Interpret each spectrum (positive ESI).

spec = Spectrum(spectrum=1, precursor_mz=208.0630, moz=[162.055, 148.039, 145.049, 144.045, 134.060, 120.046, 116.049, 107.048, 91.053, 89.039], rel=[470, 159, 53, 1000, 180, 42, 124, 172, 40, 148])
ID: Best ion formula, uncertain: C7H14NO4S+. This scan alone may not settle the call. Eluted at 2.3 min.

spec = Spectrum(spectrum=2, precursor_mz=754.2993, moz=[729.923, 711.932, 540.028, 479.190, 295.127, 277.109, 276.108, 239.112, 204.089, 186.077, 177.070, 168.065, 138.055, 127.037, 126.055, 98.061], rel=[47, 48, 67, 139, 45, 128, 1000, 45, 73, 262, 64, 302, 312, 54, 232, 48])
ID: Tentatively CC(=O)NC1C(OC2C(CO)OC(O)C(NC(C)=O)C2OC(C)C(=O)O)OC(CO)C(OC2OC(CO)C(O)C(OC(C)C(=O)O)C2NC(C)=O)C1O or a related isomer (C30H49N3O20, [M+H-H2O]+). Confidence 0.52. Eluted at 2.7 min.
Peaks:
98.061: C5H8NO+
126.055: C6H8NO2+
138.055: C7H8NO2+
168.065: C8H10NO3+
177.070: C14H9+
186.077: C8H12NO4+
239.112: C9H19O7+
276.108: C11H18NO7+
295.127: C14H19N2O5+
Ranked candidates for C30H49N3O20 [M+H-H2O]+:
CC(=O)NC1C(OC2C(CO)OC(O)C(NC(C)=O)C2OC(C)C(=O)O)OC(CO)C(OC2OC(CO)C(O)C(OC(C)C(=O)O)C2NC(C)=O)C1O (0.23)
something else (0.77)

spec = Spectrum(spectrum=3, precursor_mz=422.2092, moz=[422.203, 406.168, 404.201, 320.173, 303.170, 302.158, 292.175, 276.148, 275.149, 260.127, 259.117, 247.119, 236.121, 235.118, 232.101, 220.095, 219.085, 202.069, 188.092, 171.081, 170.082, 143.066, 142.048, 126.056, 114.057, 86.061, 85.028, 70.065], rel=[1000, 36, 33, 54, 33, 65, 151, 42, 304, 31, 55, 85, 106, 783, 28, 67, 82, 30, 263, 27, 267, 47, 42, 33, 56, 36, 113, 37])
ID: Tentatively COc1cc2nc(N(C)CCCNC(=O)C(O)CCC(=O)O)nc(N)c2cc1OC (C19H27N5O6, [M+H]+). Class: Fatty Acyls. Confidence 0.52. Eluted at 3.4 min.
Peaks:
70.065: C4H8N+
85.028: C4H5O2+
86.061: C4H8NO+
126.056: C6H8NO2+
170.082: C8H12NO3+
303.170: C17H23N2O3+
320.173: C15H22N5O3+
406.168: C18H24N5O6+ (CH4 lost)
422.203: precursor
Ranked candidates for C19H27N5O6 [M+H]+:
COc1cc2nc(N(C)CCCNC(=O)C(O)CCC(=O)O)nc(N)c2cc1OC (0.52)
something else (0.48)

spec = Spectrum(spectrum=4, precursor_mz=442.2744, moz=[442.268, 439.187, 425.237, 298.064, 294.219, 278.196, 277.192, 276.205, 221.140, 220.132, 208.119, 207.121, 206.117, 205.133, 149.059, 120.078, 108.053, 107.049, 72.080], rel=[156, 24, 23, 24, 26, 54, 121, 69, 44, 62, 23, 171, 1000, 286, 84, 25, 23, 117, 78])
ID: Likely formula C25H35N3O4 ([M+H]+, ion C25H36N3O4+). Class: Phenols. Confidence 0.86. Eluted at 3.4 min.
Peaks:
72.080: C4H10N+
107.049: C7H7O+
149.059: C9H9O2+
205.133: C12H17N2O+
206.117: C12H16NO2+
220.132: C13H18NO2+
276.205: C16H26N3O+
442.268: precursor
Ranked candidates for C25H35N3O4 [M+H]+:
NCCCCN(CCCNC(=O)CCc1ccc(O)cc1)C(=O)CCc1ccc(O)cc1 (in silico) (0.11)
O=C(CCc1ccc(O)cc1)NCCCCNCCCNC(=O)CCc1ccc(O)cc1 (in silico) (0.05)
something else (0.84)

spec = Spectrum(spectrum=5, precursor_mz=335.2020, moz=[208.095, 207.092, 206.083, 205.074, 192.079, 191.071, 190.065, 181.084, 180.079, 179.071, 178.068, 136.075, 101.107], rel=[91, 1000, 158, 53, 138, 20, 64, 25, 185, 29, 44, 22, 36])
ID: [M+H]+ of C19H22N6, probably CN1CCN(Cc2ccc(-c3ccccc3-c3nn[nH]n3)cc2)CC1. Class: Benzene and substituted derivatives. Confidence 0.75. Eluted at 4.0 min.
Peaks:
180.079: C13H10N+
190.065: C14H8N+
192.079: C14H10N+
205.074: C14H9N2+
207.092: C14H11N2+
Ranked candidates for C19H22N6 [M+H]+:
CN1CCN(Cc2ccc(-c3ccccc3-c3nn[nH]n3)cc2)CC1 (0.75)
CCCCC(N)=NCc1ccc(-c2ccccc2-c2nn[nH]n2)cc1 (0.03)
something else (0.22)

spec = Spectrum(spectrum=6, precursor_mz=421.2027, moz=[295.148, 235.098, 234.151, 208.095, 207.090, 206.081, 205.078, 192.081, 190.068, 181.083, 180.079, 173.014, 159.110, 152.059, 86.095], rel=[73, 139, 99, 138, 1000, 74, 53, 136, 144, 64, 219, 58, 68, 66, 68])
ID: Likely formula C22H24N6O3 ([M+H]+, ion C22H25N6O3+). Confidence 0.70. Eluted at 4.2 min.
Peaks:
86.095: C5H12N+
180.079: C13H10N+
192.081: C14H10N+
205.078: C14H9N2+
206.081: C11H12NO3+
207.090: C14H11N2+
234.151: C14H20NO2+
235.098: C14H11N4+
295.148: C12H19N6O3+

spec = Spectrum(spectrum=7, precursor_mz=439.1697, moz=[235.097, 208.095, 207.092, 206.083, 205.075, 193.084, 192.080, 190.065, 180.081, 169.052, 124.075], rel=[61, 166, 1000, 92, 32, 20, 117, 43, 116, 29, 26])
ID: Tentatively CC(O)CCc1nc(Cl)c(CO)n1Cc1ccc(-c2ccccc2-c2nn[nH]n2)cc1 or a related isomer (C22H23ClN6O2, [M+H]+). Confidence 0.52. Eluted at 4.2 min.
Peaks:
180.081: C13H10N+
Ranked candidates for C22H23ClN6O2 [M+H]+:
CC(O)CCc1nc(Cl)c(CO)n1Cc1ccc(-c2ccccc2-c2nn[nH]n2)cc1 (0.29)
CCCC(O)c1nc(Cl)c(CO)n1Cc1ccc(-c2ccccc2-c2nn[nH]n2)cc1 (0.06)
something else (0.65)

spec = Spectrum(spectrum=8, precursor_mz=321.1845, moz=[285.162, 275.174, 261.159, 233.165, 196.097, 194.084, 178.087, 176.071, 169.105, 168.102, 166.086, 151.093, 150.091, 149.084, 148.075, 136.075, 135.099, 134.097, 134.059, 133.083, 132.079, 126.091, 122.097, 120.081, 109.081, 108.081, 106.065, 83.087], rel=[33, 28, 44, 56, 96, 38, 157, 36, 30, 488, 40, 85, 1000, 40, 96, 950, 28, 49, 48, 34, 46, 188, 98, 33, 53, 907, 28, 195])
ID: Likely formula C17H24N2O4 ([M+H]+, ion C17H25N2O4+). This scan alone may not settle the call. Confidence 0.71. Eluted at 4.3 min.
Peaks:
83.087: C6H11+
108.081: C7H10N+
122.097: C8H12N+
126.091: C7H12NO+
134.059: C8H8NO+
134.097: C9H12N+
136.075: C8H10NO+
148.075: C9H10NO+
150.091: C9H12NO+
166.086: C9H12NO2+
168.102: C9H14NO2+
178.087: C10H12NO2+
196.097: C10H14NO3+
233.165: C14H21N2O+ (C3H4O3 lost)
261.159: C15H21N2O2+ (C2H4O2 lost)

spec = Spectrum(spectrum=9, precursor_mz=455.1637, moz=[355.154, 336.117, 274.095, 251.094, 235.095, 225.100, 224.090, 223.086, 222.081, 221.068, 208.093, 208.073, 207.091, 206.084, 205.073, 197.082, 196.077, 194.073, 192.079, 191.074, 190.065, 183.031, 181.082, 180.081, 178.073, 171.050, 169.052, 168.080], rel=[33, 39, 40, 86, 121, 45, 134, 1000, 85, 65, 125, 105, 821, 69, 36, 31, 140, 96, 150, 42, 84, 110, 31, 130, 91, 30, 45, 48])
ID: Best ion formula, uncertain: C22H24ClN6O3+. Confidence 0.69. Eluted at 4.3 min.
Peaks:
180.081: C13H10N+
190.065: C14H8N+
196.077: C13H10NO+

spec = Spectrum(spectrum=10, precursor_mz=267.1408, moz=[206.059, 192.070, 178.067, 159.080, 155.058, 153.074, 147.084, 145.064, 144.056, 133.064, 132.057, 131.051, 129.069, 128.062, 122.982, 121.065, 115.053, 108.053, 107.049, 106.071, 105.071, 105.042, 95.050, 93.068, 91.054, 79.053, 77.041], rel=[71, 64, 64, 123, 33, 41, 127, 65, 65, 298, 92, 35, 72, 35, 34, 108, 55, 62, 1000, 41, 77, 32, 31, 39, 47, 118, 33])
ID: Best ion formula, uncertain: C18H19O2+. Confidence 0.80. Eluted at 4.3 min.
Peaks:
79.053: C6H7+
91.054: C7H7+
105.071: C8H9+
107.049: C7H7O+
115.053: C9H7+
121.065: C8H9O+
129.069: C10H9+
133.064: C9H9O+
145.064: C10H9O+
159.080: C11H11O+
Ranked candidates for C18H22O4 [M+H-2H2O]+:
Enterodiol, OCC(Cc1cccc(O)c1)C(CO)Cc1cccc(O)c1 (0.20)
something else (0.80)

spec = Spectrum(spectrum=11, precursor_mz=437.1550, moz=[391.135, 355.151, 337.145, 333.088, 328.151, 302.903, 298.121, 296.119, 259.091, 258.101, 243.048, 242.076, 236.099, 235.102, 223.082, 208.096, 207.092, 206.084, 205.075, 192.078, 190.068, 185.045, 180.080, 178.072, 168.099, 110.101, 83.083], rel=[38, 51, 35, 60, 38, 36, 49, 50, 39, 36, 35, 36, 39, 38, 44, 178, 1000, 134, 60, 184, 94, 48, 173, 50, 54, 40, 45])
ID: Tentatively Losartan carboxylic acid, CCCCc1nc(Cl)c(C(=O)O)n1Cc1ccc(-c2ccccc2-c2nn[nH]n2)cc1 (C22H21ClN6O2, [M+H]+). Confidence 0.58. Eluted at 4.5 min.
Peaks:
178.072: C7H8N5O+
355.151: C22H19N4O+ (H3ClN2O lost)

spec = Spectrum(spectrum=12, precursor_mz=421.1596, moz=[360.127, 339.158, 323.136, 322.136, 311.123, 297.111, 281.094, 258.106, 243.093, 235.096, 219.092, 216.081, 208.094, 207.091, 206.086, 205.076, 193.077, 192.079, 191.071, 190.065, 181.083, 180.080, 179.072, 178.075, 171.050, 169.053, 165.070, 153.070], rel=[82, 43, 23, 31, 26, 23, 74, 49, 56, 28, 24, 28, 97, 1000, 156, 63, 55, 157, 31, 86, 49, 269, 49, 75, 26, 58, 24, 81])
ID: [M+H]+ of C22H21ClN6O, probably Losartan Carboxaldehyde, CCCCc1nc(Cl)c(C=O)n1Cc1ccc(-c2ccccc2-c2nn[nH]n2)cc1. Class: Azoles. Confidence 0.73. Eluted at 4.7 min.
Peaks:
153.070: C12H9+
169.053: C8H10ClN2+
178.075: C6H13ClN3O+
180.080: C13H10N+
190.065: C14H8N+
192.079: C14H10N+
258.106: C16H17ClN+
339.158: C22H19N4+ (H3ClN2O lost)
Ranked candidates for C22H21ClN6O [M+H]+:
Losartan Carboxaldehyde, CCCCc1nc(Cl)c(C=O)n1Cc1ccc(-c2ccccc2-c2nn[nH]n2)cc1 (0.73)
something else (0.27)

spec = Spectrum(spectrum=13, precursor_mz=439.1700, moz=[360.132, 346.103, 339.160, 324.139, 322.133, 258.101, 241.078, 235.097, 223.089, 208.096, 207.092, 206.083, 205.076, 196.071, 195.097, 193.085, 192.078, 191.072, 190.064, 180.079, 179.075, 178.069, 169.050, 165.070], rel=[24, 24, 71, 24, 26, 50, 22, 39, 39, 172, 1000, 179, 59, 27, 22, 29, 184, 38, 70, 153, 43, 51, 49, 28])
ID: Tentatively CC(O)CCc1nc(Cl)c(CO)n1Cc1ccc(-c2ccccc2-c2nn[nH]n2)cc1 or a related isomer (C22H23ClN6O2, [M+H]+). Confidence 0.52. Eluted at 4.8 min.
Ranked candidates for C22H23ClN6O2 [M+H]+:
CC(O)CCc1nc(Cl)c(CO)n1Cc1ccc(-c2ccccc2-c2nn[nH]n2)cc1 (0.23)
CCCC(O)c1nc(Cl)c(CO)n1Cc1ccc(-c2ccccc2-c2nn[nH]n2)cc1 (0.06)
something else (0.71)

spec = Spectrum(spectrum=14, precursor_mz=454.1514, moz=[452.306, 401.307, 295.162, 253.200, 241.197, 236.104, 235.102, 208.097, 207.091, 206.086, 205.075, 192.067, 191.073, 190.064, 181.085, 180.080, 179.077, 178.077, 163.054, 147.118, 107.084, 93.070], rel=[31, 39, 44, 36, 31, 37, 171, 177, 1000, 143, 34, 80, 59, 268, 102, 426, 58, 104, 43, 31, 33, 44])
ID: Best ion formula, uncertain: C27H26ClNNaO2+. Another ion of the same compound would help confirm this. Confidence 0.78. Eluted at 4.9 min.
Peaks:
93.070: C7H9+
163.054: C13H7+

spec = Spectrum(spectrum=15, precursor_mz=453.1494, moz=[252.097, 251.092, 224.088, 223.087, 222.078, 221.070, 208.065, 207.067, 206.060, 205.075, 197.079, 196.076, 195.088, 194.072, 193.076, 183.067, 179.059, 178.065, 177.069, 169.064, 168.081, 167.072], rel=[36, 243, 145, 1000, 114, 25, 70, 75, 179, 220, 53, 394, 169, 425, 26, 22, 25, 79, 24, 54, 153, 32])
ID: Tentatively CCCCc1nc(Cl)c(C(=O)O)n1Cc1ccc(-c2ccc(O)cc2-c2nn[nH]n2)cc1 or a related isomer (C22H21ClN6O3, [M+H]+). Class: Benzene and substituted derivatives. Confidence 0.52. Eluted at 5.1 min.
Peaks:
168.081: C12H10N+
Ranked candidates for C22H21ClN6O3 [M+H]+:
CCCCc1nc(Cl)c(C(=O)O)n1Cc1ccc(-c2ccccc2-c2nn[nH]n2)c(O)c1 (in silico) (0.09)
CCCCc1nc(Cl)c(C(=O)O)n1Cc1ccc(-c2ccc(O)cc2-c2nn[nH]n2)cc1 (0.08)
CCCCc1nc(Cl)c(C(=O)O)n1Cc1ccc(-c2cc(O)ccc2-c2nn[nH]n2)cc1 (in silico) (0.04)
something else (0.79)

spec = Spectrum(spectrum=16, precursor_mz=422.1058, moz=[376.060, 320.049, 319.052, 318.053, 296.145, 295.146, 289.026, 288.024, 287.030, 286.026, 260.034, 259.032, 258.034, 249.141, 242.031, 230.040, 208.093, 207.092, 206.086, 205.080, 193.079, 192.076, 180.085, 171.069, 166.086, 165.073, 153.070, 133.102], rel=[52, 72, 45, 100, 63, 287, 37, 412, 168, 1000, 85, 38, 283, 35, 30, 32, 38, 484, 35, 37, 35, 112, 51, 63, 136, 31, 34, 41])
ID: [M+H]+ of C20H20ClNO7, probably O-Des[2-aminoethyl]-O-carboxymethyl dehydroamlodipine, CCOC(=O)c1c(COCC(=O)O)nc(C)c(C(=O)OC)c1-c1ccccc1Cl. Class: Benzene and substituted derivatives. Confidence 0.83. Eluted at 5.4 min.
Peaks:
133.102: C10H13+
166.086: C9H12NO2+
180.085: C6H14NO5+
192.076: C8H15ClNO2+
207.092: C13H16Cl+
258.034: C14H9ClNO2+
260.034: C10H11ClNO5+
286.026: C15H9ClNO3+
288.024: C11H11ClNO6+
318.053: C16H13ClNO4+
320.049: C19H11ClNO2+
376.060: C18H15ClNO6+ (C2H6O lost)
Ranked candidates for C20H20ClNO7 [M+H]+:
O-Des[2-aminoethyl]-O-carboxymethyl dehydroamlodipine, CCOC(=O)c1c(COCC(=O)O)nc(C)c(C(=O)OC)c1-c1ccccc1Cl (0.83)
something else (0.17)

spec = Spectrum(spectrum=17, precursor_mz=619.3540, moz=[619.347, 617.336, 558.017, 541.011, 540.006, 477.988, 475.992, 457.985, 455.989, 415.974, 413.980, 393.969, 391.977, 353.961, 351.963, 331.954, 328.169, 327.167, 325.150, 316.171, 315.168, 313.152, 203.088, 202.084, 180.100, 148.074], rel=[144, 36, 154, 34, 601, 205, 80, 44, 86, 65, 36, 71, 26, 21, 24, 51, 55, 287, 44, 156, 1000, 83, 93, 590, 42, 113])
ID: [M+Na]+ of C33H48N4O6, probably Stercobilinogen, CCC1C(=O)NC(Cc2[nH]c(Cc3[nH]c(CC4NC(=O)C(C)C4CC)c(C)c3CCC(=O)O)c(CCC(=O)O)c2C)C1C. Confidence 0.71. Eluted at 5.7 min.
Ranked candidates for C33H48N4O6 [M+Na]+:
Stercobilinogen, CCC1C(=O)NC(Cc2[nH]c(Cc3[nH]c(CC4NC(=O)C(C)C4CC)c(C)c3CCC(=O)O)c(CCC(=O)O)c2C)C1C (0.71)
something else (0.29)

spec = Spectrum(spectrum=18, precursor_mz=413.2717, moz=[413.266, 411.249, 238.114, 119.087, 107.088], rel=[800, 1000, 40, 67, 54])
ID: Best ion formula, uncertain: C26H37O4+. Possibly formed in the source. Eluted at 6.0 min.

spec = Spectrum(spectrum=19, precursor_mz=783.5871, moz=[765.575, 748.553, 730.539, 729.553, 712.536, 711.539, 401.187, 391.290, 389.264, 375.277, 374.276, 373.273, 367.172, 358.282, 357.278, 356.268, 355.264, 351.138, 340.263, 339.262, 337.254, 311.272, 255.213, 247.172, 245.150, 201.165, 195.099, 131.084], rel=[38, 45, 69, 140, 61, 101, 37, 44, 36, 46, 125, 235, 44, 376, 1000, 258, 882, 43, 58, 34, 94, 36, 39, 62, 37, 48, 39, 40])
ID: Best ion formula, uncertain: C48H79O8+. Confidence 0.63. Eluted at 7.9 min.
Peaks:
201.165: C15H21+
247.172: C16H23O2+
337.254: C24H33O+
351.138: C25H19O2+
355.264: C24H35O2+
357.278: C24H37O2+
373.273: C24H37O3+
711.539: C48H71O4+ (H8O4 lost)
729.553: C48H73O5+ (3 H2O lost)
Ranked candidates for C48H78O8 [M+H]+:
CC(CCC(=O)O)C1CCC2C3C(O)CC4CC(OC(=O)CCC(C)C5CCC6C7C(O)CC8CC(O)CCC8(C)C7CC(O)C56C)CCC4(C)C3CCC12C (0.25)
CC(CCC(=O)OC(=O)CCC(C)C1CCC2C3C(O)CC4CC(O)CCC4(C)C3CC(O)C12C)C1CCC2C3C(O)CC4CC(O)CCC4(C)C3CCC12C (0.16)
CC(CCC(=O)OC1CCC2(C)C(C1)CC(O)C1C2CC(O)C2(C)C(C(C)CCC(=O)O)CCC12)C1CCC2C3C(O)CC4CC(O)CCC4(C)C3CCC12C (0.12)
CC(CCC(=O)OC1CCC2(C)C(C1)CC(O)C1C2CC(O)C2(C)C(C(C)CCC(=O)O)CCC12)C1CCC2C3CCC4CC(O)CCC4(C)C3CC(O)C12C (0.05)
something else (0.42)

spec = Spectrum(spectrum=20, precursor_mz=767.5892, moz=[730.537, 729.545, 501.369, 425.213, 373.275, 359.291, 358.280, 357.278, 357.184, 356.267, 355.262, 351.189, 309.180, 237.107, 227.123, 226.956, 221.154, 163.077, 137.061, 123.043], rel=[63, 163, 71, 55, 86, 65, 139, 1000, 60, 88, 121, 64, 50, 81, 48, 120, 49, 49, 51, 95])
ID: Likely formula C48H78O7 ([M+H]+, ion C48H79O7+). Class: Steroids and steroid derivatives. This scan alone may not settle the call. Confidence 0.75. Eluted at 9.1 min.
Peaks:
123.043: C7H7O2+
137.061: C8H9O2+
163.077: C10H11O2+
221.154: C14H21O2+
355.262: C24H35O2+
357.184: C25H25O2+
357.278: C24H37O2+
359.291: C24H39O2+
373.275: C24H37O3+
Ranked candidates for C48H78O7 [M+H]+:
CC(CCC(=O)OC1CCC2(C)C(C1)CC(O)C1C2CCC2(C)C(C(C)CCC(=O)O)CCC12)C1CCC2C3C(O)CC4CC(O)CCC4(C)C3CCC12C (0.10)
CC(CCC(=O)OC1CCC2(C)C(CCC3C2CC(O)C2(C)C(C(C)CCC(=O)O)CCC32)C1)C1CCC2C3CCC4CC(O)CCC4(C)C3CC(O)C12C (0.07)
CC(CCC(=O)O)C1CCC2C3C(O)CC4CC(OC(=O)CCC(C)C5CCC6C7CCC8CC(O)CCC8(C)C7CC(O)C56C)CCC4(C)C3CCC12C (0.03)
CC(CCC(=O)OC1CCC2(C)C(C1)CC(O)C1C2CCC2(C)C(C(C)CCC(=O)O)CCC12)C1CCC2C3CC(O)C4CC(O)CCC4(C)C3CCC12C (0.03)
CC(CCC(=O)OC1CC2CC(O)CCC2(C)C2CCC3(C)C(C(C)CCC(=O)O)CCC3C12)C1CCC2C3C(O)CC4CC(O)CCC4(C)C3CCC12C (0.03)
something else (0.74)

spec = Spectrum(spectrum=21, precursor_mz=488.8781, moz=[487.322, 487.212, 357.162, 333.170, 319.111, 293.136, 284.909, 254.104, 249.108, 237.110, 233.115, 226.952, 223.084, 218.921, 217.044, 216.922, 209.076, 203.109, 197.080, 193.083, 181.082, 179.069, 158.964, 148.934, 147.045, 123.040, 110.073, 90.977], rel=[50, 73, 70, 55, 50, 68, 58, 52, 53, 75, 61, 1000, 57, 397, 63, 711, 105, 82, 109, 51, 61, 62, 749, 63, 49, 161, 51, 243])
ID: Reads as inorganic or metal-containing ion. Confidence 0.80. Eluted at 12.2 min.

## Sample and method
Source: Homo sapiens
Acquired on: maXis
Run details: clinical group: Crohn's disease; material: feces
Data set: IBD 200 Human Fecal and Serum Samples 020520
